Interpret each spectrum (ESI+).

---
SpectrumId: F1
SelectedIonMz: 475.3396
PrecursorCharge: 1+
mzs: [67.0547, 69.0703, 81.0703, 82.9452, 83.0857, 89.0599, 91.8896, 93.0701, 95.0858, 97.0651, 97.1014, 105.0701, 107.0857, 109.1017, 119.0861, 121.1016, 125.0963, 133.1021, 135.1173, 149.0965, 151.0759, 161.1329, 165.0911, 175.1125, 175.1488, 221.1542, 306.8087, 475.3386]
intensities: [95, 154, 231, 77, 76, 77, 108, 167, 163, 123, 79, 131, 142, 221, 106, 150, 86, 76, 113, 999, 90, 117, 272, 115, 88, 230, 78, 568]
Small ions: 149.0965 C10H13O+, 121.1016 C9H13+, 109.1017 C8H13+, 107.0857 C8H11+, 95.0858 C7H11+, 93.0701 C7H9+, 81.0703 C6H9+, 69.0703 C5H9+. Formula candidates: C27H48NaO5+ (score 0.10, explains 96%). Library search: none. RT = 5.1 min

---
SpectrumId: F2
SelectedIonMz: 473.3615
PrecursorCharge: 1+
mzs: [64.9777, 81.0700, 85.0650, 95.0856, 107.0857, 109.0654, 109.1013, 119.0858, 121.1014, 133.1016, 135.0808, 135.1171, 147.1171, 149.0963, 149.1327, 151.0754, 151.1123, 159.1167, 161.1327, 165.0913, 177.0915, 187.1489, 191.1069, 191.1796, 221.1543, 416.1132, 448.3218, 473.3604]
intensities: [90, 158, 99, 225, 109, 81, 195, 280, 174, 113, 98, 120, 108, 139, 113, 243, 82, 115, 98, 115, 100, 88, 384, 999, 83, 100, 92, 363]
Ion formula probably C30H49O4+. RT = 5.2 min

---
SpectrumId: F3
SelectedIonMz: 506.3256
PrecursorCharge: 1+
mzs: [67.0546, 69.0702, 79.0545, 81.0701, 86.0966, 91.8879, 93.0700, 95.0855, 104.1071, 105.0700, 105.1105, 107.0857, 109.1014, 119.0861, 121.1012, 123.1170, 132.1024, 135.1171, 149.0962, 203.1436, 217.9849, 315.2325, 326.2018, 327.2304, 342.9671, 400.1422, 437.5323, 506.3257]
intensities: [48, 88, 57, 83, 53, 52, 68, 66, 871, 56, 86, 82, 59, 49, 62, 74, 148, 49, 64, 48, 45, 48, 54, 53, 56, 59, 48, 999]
Small ions: 132.1024 C6H14NO2+, 123.1170 C9H15+, 107.0857 C8H11+, 104.1071 C5H14NO+, 95.0855 C7H11+, 93.0700 C7H9+, 81.0701 C6H9+, 69.0702 C5H9+. Often a marker: 104.1071 (choline); isomers are possible. Formula candidates: C25H49NO7P+ (score 0.15, explains 83%). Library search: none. RT = 5.2 min

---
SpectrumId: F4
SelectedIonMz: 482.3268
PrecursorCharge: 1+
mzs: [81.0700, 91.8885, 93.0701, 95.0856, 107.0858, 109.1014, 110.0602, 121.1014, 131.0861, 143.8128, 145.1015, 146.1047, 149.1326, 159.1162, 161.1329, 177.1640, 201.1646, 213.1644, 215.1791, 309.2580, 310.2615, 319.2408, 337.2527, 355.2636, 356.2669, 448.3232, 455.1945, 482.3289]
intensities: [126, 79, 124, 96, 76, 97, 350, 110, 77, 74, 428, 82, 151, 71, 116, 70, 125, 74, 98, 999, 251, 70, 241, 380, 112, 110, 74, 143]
Ion C30H44NO4+, likely [M+H]+ of C30H43NO4; structure open. Class: Steroids and steroid derivatives. RT = 5.3 min.
Chance of each structure for C30H43NO4 [M+H]+: CC(CCC(=O)Nc1ccccc1O)C1CCC2C3CCC4CC(O)CCC4(C)C3CC(=O)C12C (in silico) 7% | CC(CCC(=O)Nc1ccc(O)cc1)C1CCC2C3CCC4CC(O)CCC4(C)C3CC(=O)C12C (in silico) 6% | none of these 87%

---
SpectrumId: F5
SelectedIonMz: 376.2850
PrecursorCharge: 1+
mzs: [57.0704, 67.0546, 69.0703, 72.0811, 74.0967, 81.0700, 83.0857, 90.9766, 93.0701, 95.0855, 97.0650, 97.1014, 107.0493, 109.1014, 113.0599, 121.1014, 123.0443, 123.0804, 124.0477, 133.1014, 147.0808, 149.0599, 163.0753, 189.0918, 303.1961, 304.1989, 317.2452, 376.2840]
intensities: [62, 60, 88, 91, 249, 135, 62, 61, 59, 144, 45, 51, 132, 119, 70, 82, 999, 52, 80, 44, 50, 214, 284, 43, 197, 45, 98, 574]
Small ions: 123.0443 C7H7O2+, 109.1014 C8H13+, 107.0493 C7H7O+, 95.0855 C7H11+, 81.0700 C6H9+, 74.0967 C4H12N+, 72.0811 C4H10N+, 69.0703 C5H9+. Formula candidates: C23H38NO3+ (score 0.88, explains 89%). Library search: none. RT = 5.5 min

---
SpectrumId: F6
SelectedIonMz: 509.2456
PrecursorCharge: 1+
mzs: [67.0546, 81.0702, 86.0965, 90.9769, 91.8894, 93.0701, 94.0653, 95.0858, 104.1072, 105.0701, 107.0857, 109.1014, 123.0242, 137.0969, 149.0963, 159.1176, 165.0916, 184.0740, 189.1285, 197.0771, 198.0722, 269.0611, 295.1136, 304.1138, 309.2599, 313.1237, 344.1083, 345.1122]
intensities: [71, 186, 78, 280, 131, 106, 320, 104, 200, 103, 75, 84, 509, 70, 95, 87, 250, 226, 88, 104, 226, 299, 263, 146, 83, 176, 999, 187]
Small ions: 165.0916 C10H13O2+, 149.0963 C10H13O+, 105.0701 C8H9+, 104.1072 C5H14NO+, 95.0858 C7H11+, 94.0653 C6H8N+, 93.0701 C7H9+, 81.0702 C6H9+. Often a marker: 104.1072 (choline); isomers are possible. No formula scored well. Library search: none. RT = 5.5 min

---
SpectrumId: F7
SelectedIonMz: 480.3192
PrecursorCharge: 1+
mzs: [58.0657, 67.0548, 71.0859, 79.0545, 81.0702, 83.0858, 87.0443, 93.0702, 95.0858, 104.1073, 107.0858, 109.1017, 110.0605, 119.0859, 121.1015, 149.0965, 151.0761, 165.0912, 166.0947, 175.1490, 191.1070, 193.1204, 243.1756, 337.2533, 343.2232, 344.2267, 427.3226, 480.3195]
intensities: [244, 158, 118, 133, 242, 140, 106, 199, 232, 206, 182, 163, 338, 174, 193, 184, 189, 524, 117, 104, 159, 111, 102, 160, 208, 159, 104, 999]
Small ions: 149.0965 C10H13O+, 121.1015 C9H13+, 110.0605 C6H8NO+, 104.1073 C5H14NO+, 95.0858 C7H11+, 93.0702 C7H9+, 81.0702 C6H9+, 58.0657 C3H8N+. Often a marker: 104.1073 (choline); isomers are possible. No formula scored well. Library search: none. RT = 5.6 min

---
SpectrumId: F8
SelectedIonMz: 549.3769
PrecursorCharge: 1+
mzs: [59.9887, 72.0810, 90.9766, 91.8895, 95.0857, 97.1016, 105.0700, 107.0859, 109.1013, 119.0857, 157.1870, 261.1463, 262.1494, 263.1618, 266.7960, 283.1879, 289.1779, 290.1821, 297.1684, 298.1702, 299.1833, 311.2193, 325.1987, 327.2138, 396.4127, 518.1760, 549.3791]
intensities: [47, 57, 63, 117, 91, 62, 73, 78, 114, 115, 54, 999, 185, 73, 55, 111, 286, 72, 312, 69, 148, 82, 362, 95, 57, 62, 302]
Small ions: 119.0857 C9H11+, 109.1013 C8H13+, 107.0859 C8H11+, 105.0700 C8H9+, 97.1016 C7H13+, 95.0857 C7H11+, 72.0810 C4H10N+. Formula candidates: C30H54NaO7+ (score 0.20, explains 80%). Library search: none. RT = 5.6 min

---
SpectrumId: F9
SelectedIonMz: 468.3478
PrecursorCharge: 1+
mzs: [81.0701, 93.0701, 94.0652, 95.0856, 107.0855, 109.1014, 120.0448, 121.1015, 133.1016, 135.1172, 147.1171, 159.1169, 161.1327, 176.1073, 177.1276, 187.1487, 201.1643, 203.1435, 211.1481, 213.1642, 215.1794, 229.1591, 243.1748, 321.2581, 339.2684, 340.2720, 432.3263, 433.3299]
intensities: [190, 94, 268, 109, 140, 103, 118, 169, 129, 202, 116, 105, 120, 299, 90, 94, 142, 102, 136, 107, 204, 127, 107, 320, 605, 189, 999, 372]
Losses from the precursor: 2 H2O to 432.3263. [M+H]+ of C30H45NO3; best candidate, uncertain: CC(CCC(=O)Nc1ccccc1)C1CCC2C3CCC4CC(O)CCC4(C)C3CC(O)C12C. Class: Steroids and steroid derivatives. RT = 5.7 min.
Chance of each structure for C30H45NO3 [M+H]+: CC(CCC(=O)Nc1ccccc1)C1CCC2C3CCC4CC(O)CCC4(C)C3CC(O)C12C 52% | none of these 48%

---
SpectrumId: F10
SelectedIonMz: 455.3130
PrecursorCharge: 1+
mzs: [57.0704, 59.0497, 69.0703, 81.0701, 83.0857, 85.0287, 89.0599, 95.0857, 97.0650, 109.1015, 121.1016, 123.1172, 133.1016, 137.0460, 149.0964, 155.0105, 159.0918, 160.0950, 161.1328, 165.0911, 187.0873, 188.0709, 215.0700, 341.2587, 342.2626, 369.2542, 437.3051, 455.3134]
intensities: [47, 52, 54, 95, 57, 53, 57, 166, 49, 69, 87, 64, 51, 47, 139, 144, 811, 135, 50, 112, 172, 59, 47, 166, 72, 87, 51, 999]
Ion formula C27H44NaO4+; adduct and structure open. Another ion of the same compound would help confirm this. RT = 5.8 min

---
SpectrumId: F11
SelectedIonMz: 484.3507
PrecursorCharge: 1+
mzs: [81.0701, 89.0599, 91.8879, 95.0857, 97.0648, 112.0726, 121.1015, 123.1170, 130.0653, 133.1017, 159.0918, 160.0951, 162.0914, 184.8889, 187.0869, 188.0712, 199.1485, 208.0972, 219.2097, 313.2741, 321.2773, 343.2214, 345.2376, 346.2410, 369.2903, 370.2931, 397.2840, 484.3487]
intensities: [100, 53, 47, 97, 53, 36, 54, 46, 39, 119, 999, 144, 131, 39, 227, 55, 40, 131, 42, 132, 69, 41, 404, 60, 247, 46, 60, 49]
Small ions: 159.0918 C10H11N2+, 133.1017 C10H13+, 121.1015 C9H13+, 97.0648 C6H9O+, 95.0857 C7H11+, 89.0599 C4H9O2+, 81.0701 C6H9+. Often a marker: 159.0918 (tryptophan immonium); isomers are possible. No formula scored well. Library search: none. RT = 5.9 min

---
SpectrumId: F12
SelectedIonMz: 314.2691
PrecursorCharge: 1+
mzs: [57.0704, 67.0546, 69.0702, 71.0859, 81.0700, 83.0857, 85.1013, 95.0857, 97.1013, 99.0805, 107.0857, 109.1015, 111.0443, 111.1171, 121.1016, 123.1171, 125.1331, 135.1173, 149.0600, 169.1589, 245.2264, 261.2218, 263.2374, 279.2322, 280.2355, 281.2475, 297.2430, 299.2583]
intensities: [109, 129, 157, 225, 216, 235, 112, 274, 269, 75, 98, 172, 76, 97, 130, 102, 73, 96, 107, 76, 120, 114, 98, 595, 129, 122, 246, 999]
Losses from the precursor: NH3 to 297.2430, H2O + NH3 to 279.2322. Ion formula C18H36NO3+; adduct and structure open. RT = 6.0 min

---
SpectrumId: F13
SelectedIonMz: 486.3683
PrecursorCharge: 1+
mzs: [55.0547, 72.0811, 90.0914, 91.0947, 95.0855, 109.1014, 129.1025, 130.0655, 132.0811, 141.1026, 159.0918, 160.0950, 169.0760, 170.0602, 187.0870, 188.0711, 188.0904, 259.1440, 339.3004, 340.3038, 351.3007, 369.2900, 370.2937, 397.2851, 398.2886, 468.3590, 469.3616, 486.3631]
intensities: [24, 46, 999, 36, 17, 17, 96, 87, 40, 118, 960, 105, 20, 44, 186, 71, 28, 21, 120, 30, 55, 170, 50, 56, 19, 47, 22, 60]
Small ions: 159.0918 C10H11N2+, 141.1026 C7H13N2O+, 130.0655 C9H8N+, 129.1025 C6H13N2O+, 90.0914 C4H12NO+. Often a marker: 159.0918 (tryptophan immonium); isomers are possible. Formula candidates: C29H48N3O3+ (score 0.77, explains 84%). The first would be C29H47N3O3 as [M+H]+. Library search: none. RT = 6.0 min

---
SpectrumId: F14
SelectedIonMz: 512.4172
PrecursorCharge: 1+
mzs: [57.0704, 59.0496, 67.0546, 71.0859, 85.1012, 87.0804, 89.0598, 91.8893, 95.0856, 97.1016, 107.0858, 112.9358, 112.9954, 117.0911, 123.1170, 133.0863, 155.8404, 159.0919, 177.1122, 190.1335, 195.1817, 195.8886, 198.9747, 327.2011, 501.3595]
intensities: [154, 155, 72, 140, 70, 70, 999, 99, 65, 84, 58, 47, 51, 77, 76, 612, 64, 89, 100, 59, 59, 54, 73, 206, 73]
Ion C26H58NO8+, likely [M+NH4]+ of C26H54O8; structure open. Class: Organooxygen compounds. RT = 6.1 min.
Chance of each structure for C26H54O8 [M+NH4]+: Dodecylheptaglycol, CCCCCCCCCCCCOCCOCCOCCOCCOCCOCCOCCO 47% | CCCCCCCCCCC(C)OCCOCCOCCOCCOCCOCCOCCO (in silico) 3% | none of these 50%

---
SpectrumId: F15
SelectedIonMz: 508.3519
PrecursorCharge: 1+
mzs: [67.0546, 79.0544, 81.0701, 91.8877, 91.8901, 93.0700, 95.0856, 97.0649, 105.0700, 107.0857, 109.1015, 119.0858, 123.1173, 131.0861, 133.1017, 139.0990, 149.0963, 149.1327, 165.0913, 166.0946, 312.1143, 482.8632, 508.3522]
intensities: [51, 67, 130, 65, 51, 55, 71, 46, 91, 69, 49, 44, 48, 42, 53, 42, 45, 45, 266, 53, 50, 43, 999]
Small ions: 165.0913 C10H13O2+, 133.1017 C10H13+, 107.0857 C8H11+, 105.0700 C8H9+, 95.0856 C7H11+, 93.0700 C7H9+, 81.0701 C6H9+, 79.0544 C6H7+. No formula scored well. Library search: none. RT = 6.1 min

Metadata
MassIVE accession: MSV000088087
